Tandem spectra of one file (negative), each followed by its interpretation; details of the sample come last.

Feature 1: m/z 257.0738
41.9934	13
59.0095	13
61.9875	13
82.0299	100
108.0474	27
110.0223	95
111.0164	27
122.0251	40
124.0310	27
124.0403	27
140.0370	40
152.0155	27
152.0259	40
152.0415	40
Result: By mass alone: 82.0299 C4H4NO-. No formula scored well. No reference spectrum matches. The spectrum may be mixed. RT 2.7 min.

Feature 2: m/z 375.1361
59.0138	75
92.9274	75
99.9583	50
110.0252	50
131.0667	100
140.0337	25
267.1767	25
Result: By mass alone: 110.0252 C5H4NO2-, 59.0138 C2H3O2-. No formula scored well. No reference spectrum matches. The spectrum may be mixed. RT 2.7 min.

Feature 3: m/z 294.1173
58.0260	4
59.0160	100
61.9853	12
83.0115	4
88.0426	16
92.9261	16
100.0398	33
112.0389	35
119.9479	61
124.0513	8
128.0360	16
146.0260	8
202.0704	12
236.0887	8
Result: Best ion formula, uncertain: C11H20NO8-. Another ion of the same compound would help confirm this. Much of the strong signal is not assigned to this ion. The spectrum may be mixed. RT 2.7 min.

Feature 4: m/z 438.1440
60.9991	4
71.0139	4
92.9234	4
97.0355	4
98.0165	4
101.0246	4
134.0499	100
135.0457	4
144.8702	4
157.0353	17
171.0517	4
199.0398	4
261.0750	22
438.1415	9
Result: Tentative formulas, best first: C17H30NO8P2- (score 0.11, explains 85%). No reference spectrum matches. RT 2.8 min.

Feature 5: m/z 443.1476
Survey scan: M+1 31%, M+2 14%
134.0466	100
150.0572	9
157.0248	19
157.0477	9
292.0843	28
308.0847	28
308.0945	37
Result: No formula scored well. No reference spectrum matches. RT 2.8 min.

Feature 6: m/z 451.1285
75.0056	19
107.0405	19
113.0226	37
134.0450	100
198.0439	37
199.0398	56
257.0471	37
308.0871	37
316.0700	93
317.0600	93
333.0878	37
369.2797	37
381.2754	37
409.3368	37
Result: Tentative formulas, best first: C19H23N4O7S- (score 0.10, explains 70%). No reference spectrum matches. RT 2.8 min.

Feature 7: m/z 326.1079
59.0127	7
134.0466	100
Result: Likely Adenosine, Nc1ncnc2c1ncn2C1OC(CO)C(O)C1O (C10H13N5O4, [M+CH3COO]-). RT 2.8 min.
Ranked candidates for C10H13N5O4 [M+CH3COO]-: Adenosine, Nc1ncnc2c1ncn2C1OC(CO)C(O)C1O (72%) | none of these (28%)

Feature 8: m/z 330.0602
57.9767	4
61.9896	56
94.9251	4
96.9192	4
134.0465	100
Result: No formula scored well. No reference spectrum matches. The spectrum may be mixed. RT 2.8 min.

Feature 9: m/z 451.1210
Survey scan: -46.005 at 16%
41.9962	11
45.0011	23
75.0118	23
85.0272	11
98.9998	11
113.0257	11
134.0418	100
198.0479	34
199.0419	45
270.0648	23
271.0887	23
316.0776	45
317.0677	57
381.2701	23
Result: By mass alone: 113.0257 C5H5O3-. No formula scored well. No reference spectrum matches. RT 2.8 min.

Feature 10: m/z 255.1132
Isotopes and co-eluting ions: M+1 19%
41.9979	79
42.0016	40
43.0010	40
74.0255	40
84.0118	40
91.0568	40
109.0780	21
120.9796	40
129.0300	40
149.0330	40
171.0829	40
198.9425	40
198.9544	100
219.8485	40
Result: By mass alone: 109.0780 C6H9N2-, 74.0255 C2H4NO2-. Possible markers: 74.0255 (glycinate). No formula scored well. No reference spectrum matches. RT 2.8 min.

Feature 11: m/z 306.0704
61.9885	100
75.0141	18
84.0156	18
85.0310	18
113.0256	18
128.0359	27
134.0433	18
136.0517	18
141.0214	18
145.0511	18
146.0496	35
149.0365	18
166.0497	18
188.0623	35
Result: By mass alone: 113.0256 C5H5O3-. Possible markers: 113.0256 (hexuronic acid or hexose fragment). No formula scored well. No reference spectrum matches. RT 2.8 min.

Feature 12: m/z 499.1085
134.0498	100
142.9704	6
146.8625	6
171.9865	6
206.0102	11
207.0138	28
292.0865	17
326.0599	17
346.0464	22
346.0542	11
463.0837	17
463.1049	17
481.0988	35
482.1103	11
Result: Neutral losses: H2O to 481.0988. Tentative formulas, best first: C15H24N4O13P- (score 0.35, explains 79%); C26H19N4O5S- (score 0.16, explains 79%). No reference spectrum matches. The spectrum may be mixed. RT 2.8 min.

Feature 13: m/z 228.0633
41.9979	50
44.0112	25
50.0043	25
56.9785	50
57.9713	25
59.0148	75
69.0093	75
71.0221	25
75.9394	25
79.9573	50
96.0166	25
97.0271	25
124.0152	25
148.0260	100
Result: Best ion formula, uncertain: C11H11NNaO3-. Another ion of the same compound would help confirm this. Much of the strong signal is not assigned to this ion. RT 2.8 min.

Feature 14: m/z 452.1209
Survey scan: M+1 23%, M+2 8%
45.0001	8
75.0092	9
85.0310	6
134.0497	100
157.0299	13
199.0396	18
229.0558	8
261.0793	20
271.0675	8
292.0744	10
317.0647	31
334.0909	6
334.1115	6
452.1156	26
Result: By mass alone: 75.0092 C2H3O3-. No formula scored well. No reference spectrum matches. RT 2.9 min.

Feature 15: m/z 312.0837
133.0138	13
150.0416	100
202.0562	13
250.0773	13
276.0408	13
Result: Tentative formulas, best first: C13H18N3O2S2- (score 0.42, explains 100%); C10H19NO8P- (score 0.12, explains 85%). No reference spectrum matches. RT 3.0 min.

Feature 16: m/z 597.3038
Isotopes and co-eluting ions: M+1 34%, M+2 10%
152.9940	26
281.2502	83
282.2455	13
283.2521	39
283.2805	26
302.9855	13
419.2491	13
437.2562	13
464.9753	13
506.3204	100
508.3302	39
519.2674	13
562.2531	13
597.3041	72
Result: Best ion formula, uncertain: C27H50O12P-. The call may need more than this one scan. RT 3.0 min.

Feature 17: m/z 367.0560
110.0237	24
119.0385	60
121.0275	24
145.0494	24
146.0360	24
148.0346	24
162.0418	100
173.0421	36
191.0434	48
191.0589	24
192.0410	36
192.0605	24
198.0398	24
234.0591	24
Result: Best ion formula, uncertain: C17H16ClO7-. Another ion of the same compound would help confirm this. Much of the strong signal is not assigned to this ion. RT 3.0 min.

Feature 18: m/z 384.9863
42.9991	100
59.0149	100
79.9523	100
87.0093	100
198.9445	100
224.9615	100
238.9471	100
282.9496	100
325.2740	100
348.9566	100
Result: Reads as inorganic or metal-containing ion. The spectrum may be mixed. RT 3.0 min.

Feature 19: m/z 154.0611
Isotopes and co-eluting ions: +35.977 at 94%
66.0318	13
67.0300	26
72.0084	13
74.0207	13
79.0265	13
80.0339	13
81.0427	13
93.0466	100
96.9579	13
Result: Best ion formula, uncertain: C6H8N3O2-. This scan alone may not settle the call. RT 3.1 min.
Peak formulas, by exact mass: 67.0300 C3H3N2- (C3H5NO2 lost) | 72.0084 C2H2NO2- (C4H6N2 lost) | 93.0466 C5H5N2- (CH3NO2 lost)

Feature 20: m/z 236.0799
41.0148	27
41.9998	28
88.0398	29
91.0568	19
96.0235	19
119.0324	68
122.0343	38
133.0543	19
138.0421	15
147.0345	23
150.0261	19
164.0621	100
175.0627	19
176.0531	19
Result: By mass alone: 88.0398 C3H6NO2-. No formula scored well. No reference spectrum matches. RT 3.1 min.

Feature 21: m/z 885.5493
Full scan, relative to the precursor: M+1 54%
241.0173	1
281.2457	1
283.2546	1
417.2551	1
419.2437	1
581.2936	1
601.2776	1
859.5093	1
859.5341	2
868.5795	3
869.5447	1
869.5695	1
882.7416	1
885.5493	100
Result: Best ion formula, uncertain: C47H82O13P-. RT 3.1 min.

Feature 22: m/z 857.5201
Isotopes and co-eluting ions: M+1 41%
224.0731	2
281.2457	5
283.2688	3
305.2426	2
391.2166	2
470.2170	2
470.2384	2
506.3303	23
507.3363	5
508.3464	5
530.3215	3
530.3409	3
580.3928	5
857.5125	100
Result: Best ion formula, uncertain: C45H78O13P-. RT 3.1 min.

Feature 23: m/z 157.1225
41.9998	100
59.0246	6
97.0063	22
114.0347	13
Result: Likely formula C9H18O2 ([M-H]-, ion C9H17O2-). Much of the strong signal is not assigned to this ion. The spectrum may be mixed. RT 3.1 min.

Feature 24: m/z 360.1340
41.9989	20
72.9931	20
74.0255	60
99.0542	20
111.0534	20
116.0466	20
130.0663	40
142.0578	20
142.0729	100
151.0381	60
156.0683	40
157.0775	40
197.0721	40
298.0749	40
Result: By mass alone: 130.0663 C9H8N-, 74.0255 C2H4NO2-, 72.9931 C2HO3-. Possible markers: 74.0255 (glycinate). No formula scored well. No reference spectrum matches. The spectrum may be mixed. RT 3.1 min.

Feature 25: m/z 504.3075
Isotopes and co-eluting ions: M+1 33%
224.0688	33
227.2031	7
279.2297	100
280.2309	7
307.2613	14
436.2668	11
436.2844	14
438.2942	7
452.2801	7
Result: Tentative formulas, best first: C27H42N3O6- (score 0.34, explains 82%). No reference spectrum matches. RT 3.1 min.

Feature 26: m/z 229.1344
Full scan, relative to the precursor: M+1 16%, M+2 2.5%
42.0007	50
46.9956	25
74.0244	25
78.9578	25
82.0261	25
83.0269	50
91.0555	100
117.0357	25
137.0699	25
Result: By mass alone: 91.0555 C7H7-. No formula scored well. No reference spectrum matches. RT 3.1 min.

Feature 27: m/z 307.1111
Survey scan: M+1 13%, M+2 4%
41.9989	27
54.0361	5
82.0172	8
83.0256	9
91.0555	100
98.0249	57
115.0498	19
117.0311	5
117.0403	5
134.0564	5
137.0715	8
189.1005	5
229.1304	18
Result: Likely benzylpenilloic acid, CC1(C)SC(CNC(=O)Cc2ccccc2)NC1C(=O)O (C15H20N2O3S, [M-H]-). RT 3.1 min.
Ranked candidates for C15H20N2O3S [M-H]-: benzylpenilloic acid, CC1(C)SC(CNC(=O)Cc2ccccc2)NC1C(=O)O (72%) | none of these (28%)
Peak formulas, by exact mass: 41.9989 CNO- cyanate | 54.0361 C3H4N- | 83.0256 C3H3N2O- | 91.0555 C7H7- (piece *Cc1ccccc1) | 98.0249 C4H4NO2- | 115.0498 C4H7N2O2- | 117.0311 C3H5N2O3- | 137.0715 C7H9N2O-

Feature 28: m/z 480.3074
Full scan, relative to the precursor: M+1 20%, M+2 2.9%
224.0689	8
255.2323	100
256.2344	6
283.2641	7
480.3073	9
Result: Likely formula C23H48NO7P ([M-H]-, ion C23H47NO7P-). Class: Glycerophospholipids. RT 3.2 min.
Ranked candidates for C23H48NO7P [M-H]-: CCCCCCCCCCCCCCCC(=O)OCC(O)COP(=O)(O)OCCN(C)C (26%) | CCCCCCCCCCCCCCCC(=O)OC(COCC)COP(=O)(O)OCCN (5%) | none of these (69%)
Peak formulas, by exact mass: 224.0689 C7H15NO5P- | 255.2323 C16H31O2- | 283.2641 C18H35O2- | 480.3073 precursor

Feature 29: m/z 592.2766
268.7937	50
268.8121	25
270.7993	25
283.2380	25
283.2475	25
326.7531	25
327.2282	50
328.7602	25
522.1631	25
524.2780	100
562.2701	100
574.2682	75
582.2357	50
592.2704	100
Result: Neutral losses: H2O to 574.2682. No formula scored well. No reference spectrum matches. The spectrum may be mixed. RT 3.2 min.

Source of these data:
Organism or sample type: Homo sapiens
Mass spectrometer: ABI Sciex 6600 TripleTOF
Material: Cultured cells
Strain: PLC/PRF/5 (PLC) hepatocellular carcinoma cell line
Genotype: circLARP2 knockout
Run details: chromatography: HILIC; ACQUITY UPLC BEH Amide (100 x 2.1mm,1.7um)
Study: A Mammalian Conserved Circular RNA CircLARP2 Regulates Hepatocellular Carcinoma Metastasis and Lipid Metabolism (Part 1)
